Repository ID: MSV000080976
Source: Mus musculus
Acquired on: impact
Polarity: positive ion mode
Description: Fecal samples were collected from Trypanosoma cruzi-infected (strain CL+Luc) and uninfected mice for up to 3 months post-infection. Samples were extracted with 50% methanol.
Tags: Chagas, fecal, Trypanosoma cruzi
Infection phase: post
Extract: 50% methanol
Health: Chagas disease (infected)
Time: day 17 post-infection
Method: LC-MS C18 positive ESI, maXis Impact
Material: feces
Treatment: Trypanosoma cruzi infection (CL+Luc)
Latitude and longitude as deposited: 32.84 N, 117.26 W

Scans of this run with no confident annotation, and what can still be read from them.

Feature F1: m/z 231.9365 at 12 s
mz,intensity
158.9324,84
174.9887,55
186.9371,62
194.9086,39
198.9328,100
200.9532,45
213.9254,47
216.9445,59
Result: Likely inorganic or metal-containing ion. A better scan would help confirm this.

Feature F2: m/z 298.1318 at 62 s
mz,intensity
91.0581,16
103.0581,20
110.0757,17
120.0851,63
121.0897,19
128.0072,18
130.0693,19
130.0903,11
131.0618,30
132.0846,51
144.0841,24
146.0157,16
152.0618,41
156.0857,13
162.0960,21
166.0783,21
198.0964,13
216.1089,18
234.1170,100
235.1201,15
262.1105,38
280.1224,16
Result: Tentative composition C14H20NO6+. A better scan would help confirm this. Some main peaks are unassigned, so the spectrum may be mixed.

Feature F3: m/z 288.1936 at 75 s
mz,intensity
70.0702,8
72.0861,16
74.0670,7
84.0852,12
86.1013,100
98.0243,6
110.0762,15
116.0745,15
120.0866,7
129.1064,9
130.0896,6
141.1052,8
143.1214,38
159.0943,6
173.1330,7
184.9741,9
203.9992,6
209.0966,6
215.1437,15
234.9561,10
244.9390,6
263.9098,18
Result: C13H26N3O4+; most likely C13H25N3O4 as [M+H]+. No structure assigned. Some main peaks are unassigned, so the spectrum may be mixed.

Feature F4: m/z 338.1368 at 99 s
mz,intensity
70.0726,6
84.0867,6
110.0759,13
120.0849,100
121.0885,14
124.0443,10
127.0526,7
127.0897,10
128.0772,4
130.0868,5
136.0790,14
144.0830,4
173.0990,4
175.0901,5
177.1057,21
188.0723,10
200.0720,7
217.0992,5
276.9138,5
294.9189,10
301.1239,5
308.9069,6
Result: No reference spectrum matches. Tentative formulas, best first: C16H21FN3O2S+ (66% of fragment height).

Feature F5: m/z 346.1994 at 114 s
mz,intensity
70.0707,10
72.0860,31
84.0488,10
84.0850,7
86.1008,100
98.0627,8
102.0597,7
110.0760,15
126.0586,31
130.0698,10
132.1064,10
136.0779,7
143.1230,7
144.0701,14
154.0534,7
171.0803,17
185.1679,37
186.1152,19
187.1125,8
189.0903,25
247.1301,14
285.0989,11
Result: Tentative composition C15H28N3O6+. The call may need more than this one scan. Some main peaks are unassigned, so the spectrum may be mixed.

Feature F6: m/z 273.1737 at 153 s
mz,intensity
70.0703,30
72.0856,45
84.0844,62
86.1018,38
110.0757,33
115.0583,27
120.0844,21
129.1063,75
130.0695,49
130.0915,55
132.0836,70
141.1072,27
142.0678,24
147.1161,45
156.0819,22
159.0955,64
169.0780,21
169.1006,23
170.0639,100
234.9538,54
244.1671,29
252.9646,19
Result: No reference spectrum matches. No formula scored well.

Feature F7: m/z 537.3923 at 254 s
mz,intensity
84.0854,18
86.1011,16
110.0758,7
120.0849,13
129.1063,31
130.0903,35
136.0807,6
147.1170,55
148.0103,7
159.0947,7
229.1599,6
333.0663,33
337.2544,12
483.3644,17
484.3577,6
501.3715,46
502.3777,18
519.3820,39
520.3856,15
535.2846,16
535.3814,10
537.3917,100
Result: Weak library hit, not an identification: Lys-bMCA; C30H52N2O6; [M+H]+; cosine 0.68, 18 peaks. Tentative formulas, best first: C28H58O7P+ (54% of fragment height). The first would be C28H57O7P as [M+H]+. If C28H58O7P+: main product ions: 519.3820 C28H56O6P+, 501.3715 C28H54O5P+, 483.3644 C28H52O4P+, 337.2544 C17H38O4P+, 229.1599 C16H21O+, 147.1170 C11H15+. Losses from the precursor: H2O to 519.3820, 2 H2O to 501.3715.

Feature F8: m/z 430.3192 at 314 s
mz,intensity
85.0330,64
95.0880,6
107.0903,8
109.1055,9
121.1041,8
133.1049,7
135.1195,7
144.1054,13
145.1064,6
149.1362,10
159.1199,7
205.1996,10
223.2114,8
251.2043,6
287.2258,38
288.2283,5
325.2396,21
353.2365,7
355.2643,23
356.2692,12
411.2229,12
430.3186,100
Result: Tentative composition C23H44NO6+.

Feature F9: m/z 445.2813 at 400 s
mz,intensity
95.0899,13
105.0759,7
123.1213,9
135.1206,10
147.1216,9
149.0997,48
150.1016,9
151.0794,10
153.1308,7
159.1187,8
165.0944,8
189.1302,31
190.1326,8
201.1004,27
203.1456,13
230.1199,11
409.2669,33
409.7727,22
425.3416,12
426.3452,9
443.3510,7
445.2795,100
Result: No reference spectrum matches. No formula scored well.
